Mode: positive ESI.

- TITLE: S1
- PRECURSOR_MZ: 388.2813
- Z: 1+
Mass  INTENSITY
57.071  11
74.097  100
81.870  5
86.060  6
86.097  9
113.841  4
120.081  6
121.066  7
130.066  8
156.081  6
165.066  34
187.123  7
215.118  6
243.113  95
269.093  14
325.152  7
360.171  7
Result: By mass alone: 156.081 C11H10N+, 130.066 C9H8N+, 120.081 C8H10N+, 86.097 C5H12N+, 86.060 C4H8NO+, 74.097 C4H12N+. Retention time: 3.1 min.

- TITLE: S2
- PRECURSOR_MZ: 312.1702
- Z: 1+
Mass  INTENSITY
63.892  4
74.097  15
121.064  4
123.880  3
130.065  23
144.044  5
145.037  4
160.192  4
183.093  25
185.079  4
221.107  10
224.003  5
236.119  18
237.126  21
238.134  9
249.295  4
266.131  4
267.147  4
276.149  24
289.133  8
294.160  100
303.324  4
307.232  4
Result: Formula candidates: C18H22N3O2+, score 0.81; C14H28NNaO3P+, score 0.08. If right, neutral C18H21N3O2, [M+H]+. Under C18H22N3O2+: peaks explained: 294.160 C18H20N3O+, 276.149 C18H18N3+, 238.134 C15H16N3+, 236.119 C15H14N3+, 183.093 C12H11N2+, 144.044 C9H6NO+, 130.065 C9H8N+, 74.097 C4H12N+. Mass differences fit H2O to 294.160, 2 H2O to 276.149. Retention time: 3.1 min.

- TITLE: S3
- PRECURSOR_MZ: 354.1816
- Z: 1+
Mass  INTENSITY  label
70.066  6  C4H8N+
72.081  9  C4H10N+
74.097  25  C4H12N+
86.097  7  C5H12N+
111.130  6
130.066  26  C9H8N+
134.053  6
138.055  7  C7H8NO2+
153.139  16  C9H17N2+
158.061  5  C10H8NO+
181.077  26  C12H9N2+
181.134  17  C10H17N2O+
191.119  5  C11H15N2O+
197.040  6
209.107  42  C14H13N2+
209.128  100  C11H17N2O2+
237.102  8  C15H13N2O+
237.124  75  C12H17N2O3+
259.055  35
265.120  19
303.341  7
308.176  62  C19H22N3O+ (CH2O2 lost)
326.130  6
354.184  39  C20H24N3O3+ (precursor)
Result: Likely formula C20H23N3O3 ([M+H]+, ion C20H24N3O3+). Retention time: 3.2 min.

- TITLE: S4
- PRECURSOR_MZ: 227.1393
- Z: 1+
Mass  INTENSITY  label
68.050  4
69.070  4
70.066  4  C4H8N+
84.081  3
86.061  11  C4H8NO+
86.097  100  C5H12N+
100.113  12  C6H14N+
114.055  10  C5H8NO2+
114.092  12  C6H12NO+
154.122  4
154.159  7
181.133  9  C10H17N2O+ (CH2O2 lost)
182.154  7
184.112  5
199.181  5
219.886  4
227.139  24  C11H19N2O3+ (precursor)
Result: Likely formula C11H18N2O3 ([M+H]+, ion C11H19N2O3+). Likely class: Carboxylic acids and derivatives. Retention time: 3.1 min.
Structure candidates for C11H18N2O3 [M+H]+, most likely first: cyclo(L-Leu-L-4-Hyp), CC(C)CC1NC(=O)C2CC(O)CN2C1=O, p=0.15; CC(C)CC1NC(=O)C2C(O)CCN2C1=O, p=0.11; CCC(C)C1NC(=O)C2CC(O)CN2C1=O, p=0.06; CCC(C)C1NC(=O)C2C(O)CCN2C1=O, p=0.04; CC(C)CC1N=C(O)C2CCC(O)N2C1=O, p=0.03; none of these, p=0.61

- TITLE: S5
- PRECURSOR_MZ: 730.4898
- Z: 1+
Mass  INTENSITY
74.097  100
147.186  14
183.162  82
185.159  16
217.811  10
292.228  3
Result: Formula candidates: C42H68NO9+, score 0.44. By mass alone: 74.097 C4H12N+. Retention time: 3.4 min.

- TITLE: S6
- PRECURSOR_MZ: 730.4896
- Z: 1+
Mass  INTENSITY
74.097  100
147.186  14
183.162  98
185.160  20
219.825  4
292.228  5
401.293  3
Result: Formula candidates: C42H68NO9+, score 0.49. By mass alone: 74.097 C4H12N+. Retention time: 3.1 min.

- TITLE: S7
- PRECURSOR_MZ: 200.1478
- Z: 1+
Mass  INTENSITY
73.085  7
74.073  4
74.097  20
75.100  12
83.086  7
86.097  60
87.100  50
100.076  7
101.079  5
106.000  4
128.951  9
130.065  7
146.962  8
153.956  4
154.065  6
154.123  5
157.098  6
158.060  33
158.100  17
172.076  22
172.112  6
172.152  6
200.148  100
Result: The ion is C10H19N2O2+. The selected precursor is its M+1 isotope peak. Retention time: 3.0 min.

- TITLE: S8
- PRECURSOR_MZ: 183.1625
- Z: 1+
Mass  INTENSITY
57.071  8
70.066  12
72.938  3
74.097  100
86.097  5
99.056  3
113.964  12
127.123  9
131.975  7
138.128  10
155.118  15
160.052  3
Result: By mass alone: 138.128 C9H16N+, 127.123 C7H15N2+, 86.097 C5H12N+, 74.097 C4H12N+. Retention time: 3.3 min.

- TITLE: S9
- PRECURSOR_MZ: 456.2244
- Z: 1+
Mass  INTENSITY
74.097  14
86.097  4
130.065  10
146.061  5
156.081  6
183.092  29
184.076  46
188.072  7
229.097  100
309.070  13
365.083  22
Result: By mass alone: 156.081 C11H10N+, 130.065 C9H8N+. Retention time: 2.8 min.

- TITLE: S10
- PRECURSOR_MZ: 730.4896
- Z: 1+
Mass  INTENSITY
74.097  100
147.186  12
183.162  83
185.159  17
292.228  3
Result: Formula candidates: C42H68NO9+, score 0.54. If right, neutral C42H67NO9, [M+H]+. By mass alone: 74.097 C4H12N+. Retention time: 3.0 min.

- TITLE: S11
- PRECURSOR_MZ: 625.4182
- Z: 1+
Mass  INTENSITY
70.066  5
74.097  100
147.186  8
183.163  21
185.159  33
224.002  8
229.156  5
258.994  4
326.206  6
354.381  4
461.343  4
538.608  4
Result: By mass alone: 74.097 C4H12N+, 70.066 C4H8N+. Retention time: 3.4 min.

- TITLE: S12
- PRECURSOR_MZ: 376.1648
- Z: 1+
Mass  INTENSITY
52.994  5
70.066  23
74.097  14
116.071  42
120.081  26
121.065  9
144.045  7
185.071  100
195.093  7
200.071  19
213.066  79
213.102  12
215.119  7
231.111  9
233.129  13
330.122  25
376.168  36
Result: By mass alone: 121.065 C8H9O+, 120.081 C8H10N+, 116.071 C5H10NO2+, 70.066 C4H8N+. Commonly read as 120.081 (phenylalanine immonium), 70.066 (proline immonium), though other structures fit. Retention time: 3.1 min.

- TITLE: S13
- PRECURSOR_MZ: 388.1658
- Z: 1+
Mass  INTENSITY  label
68.050  15  C4H6N+
70.066  5  C4H8N+
74.097  6  C4H12N+
120.081  23  C8H10N+
130.065  3
156.081  4  C11H10N+
165.066  31  C8H9N2O2+
187.124  8  C12H15N2+
215.118  40  C13H15N2O+
243.113  100  C14H15N2O2+
Result: Likely formula C23H21N3O3 ([M+H]+, ion C23H22N3O3+). Retention time: 3.3 min.

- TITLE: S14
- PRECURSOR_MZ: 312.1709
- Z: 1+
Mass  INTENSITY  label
68.050  9  C4H6N+
70.066  4  C4H8N+
72.081  28  C4H10N+
74.097  7  C4H12N+
130.065  100  C9H8N+
139.123  5  C8H15N2+
144.081  14  C10H10N+
156.081  20  C11H10N+
167.118  72  C9H15N2O+
168.081  21  C12H10N+
169.097  4  C8H13N2O2+
170.096  5  C12H12N+
195.094  4
195.113  9  C10H15N2O2+
196.076  10  C13H10NO+
213.102  9  C13H13N2O+ (C5H9NO lost)
239.082  8  C14H11N2O2+ (C4H11N lost)
251.083  3
266.093  12
267.148  5
284.139  3
289.137  3
294.159  3
303.320  4
312.172  18  C18H22N3O2+ (precursor)
Result: The ion is C18H22N3O2+. This scan alone may not settle the call. Retention time: 2.9 min.

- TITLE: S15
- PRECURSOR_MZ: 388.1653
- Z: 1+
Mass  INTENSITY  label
68.050  3
70.066  5  C4H8N+
74.097  10  C4H12N+
107.050  4
130.065  7  C9H8N+
137.071  4  C7H9N2O+
165.066  35  C8H9N2O2+
184.077  6  C12H10NO+
187.124  3
195.113  3
207.076  6
215.118  6  C13H15N2O+
224.007  5
229.098  5  C13H13N2O2+
243.113  100  C14H15N2O2+
275.138  3
289.118  11
388.169  4  C23H22N3O3+ (precursor)
Result: Best ion formula, uncertain: C23H22N3O3+. Retention time: 2.9 min.

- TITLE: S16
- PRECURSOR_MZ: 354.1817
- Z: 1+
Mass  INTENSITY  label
70.066  8  C4H8N+
74.097  33  C4H12N+
86.097  8  C5H12N+
107.049  7  C7H7O+
134.052  9
179.047  7
181.134  22  C10H17N2O+
196.133  12  C11H18NO2+
197.164  6
209.129  62  C11H17N2O2+
225.024  9
248.139  68  C13H18N3O2+
287.760  7
308.118  100
308.178  11
336.116  17
354.184  43  C20H24N3O3+ (precursor)
Result: Best ion formula, uncertain: C20H24N3O3+. Retention time: 2.9 min.

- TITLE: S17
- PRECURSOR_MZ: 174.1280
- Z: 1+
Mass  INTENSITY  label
57.034  5
85.066  1
92.901  3
93.058  5  C6H7N+•
94.061  2
106.066  2  C7H8N+ (C5H8 lost)
118.066  10  C8H8N+ (C4H8 lost)
131.074  1
132.044  1
132.081  21  C9H10N+ (C3H6 lost)
144.081  4  C10H10N+ (C2H6 lost)
145.089  5  C10H11N+•
146.060  7
146.081  4
146.096  2
150.942  3
151.938  7
158.097  2  C11H12N+ (CH4 lost)
158.859  1
159.105  6  C11H13N+•
174.128  100  C12H16N+ (precursor)
Result: Likely 2,2,4-Trimethyl-1,2-dihydroquinoline, CC1=CC(C)(C)Nc2ccccc21 or a close isomer (C12H15N, [M+H]+). Retention time: 3.1 min.
Structure candidates for C12H15N [M+H]+, most likely first: 2,2,4-Trimethyl-1,2-dihydroquinoline, CC1=CC(C)(C)Nc2ccccc21, p=0.37; none of these, p=0.63

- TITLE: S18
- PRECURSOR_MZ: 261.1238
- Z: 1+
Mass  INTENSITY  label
70.066  86  C4H8N+
86.097  31  C5H12N+
91.055  6  C7H7+
98.060  27  C5H8NO+
105.034  4
107.050  30  C7H7O+
113.071  4  C5H9N2O+
114.092  7  C6H12NO+
120.081  85  C8H10N+
136.076  100  C8H10NO+
147.044  5  C9H7O2+
154.074  7
155.082  15  C7H11N2O2+
187.123  4  C12H15N2+ (C2H2O3 lost)
188.108  4  C12H14NO+ (C2H3NO2 lost)
188.143  27
215.119  6  C13H15N2O+ (CH2O2 lost)
216.138  9
233.128  7
233.164  12
244.112  14
261.123  43  C14H17N2O3+ (precursor)
Result: Likely cyclo(tyrosyl-prolyl), O=C1NC(Cc2ccc(O)cc2)C(=O)N2CCCC12 or a close isomer (C14H16N2O3, [M+H]+). Retention time: 2.7 min.
Structure candidates for C14H16N2O3 [M+H]+, most likely first: cyclo(tyrosyl-prolyl), O=C1NC(Cc2ccc(O)cc2)C(=O)N2CCCC12, p=0.89; O=C1NC2CCCN(C2=O)C1Cc1ccc(O)cc1, p=0.06; none of these, p=0.05

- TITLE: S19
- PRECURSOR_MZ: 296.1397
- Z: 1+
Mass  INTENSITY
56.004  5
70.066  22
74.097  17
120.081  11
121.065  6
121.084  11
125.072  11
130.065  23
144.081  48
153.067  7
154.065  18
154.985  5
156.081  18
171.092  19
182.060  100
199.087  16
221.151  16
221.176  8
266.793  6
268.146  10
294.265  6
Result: Formula candidates: C17H18N3O2+, score 0.76. If right, neutral C17H17N3O2, [M+H]+. Under C17H18N3O2+: main product ions: 199.087 C12H11N2O+, 182.060 C12H8NO+, 171.092 C11H11N2+, 156.081 C11H10N+, 154.065 C11H8N+, 153.067 C7H9N2O2+, 144.081 C10H10N+, 130.065 C9H8N+, 125.072 C6H9N2O+, 121.065 C8H9O+, 120.081 C8H10N+, 70.066 C4H8N+. Mass differences fit CO to 268.146. Retention time: 2.9 min.

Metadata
Sample origin: Bacillus subtilis
Sample: treatment: asulam
Data set: ChemProp2-Xenobiotic Metabolism
Tags: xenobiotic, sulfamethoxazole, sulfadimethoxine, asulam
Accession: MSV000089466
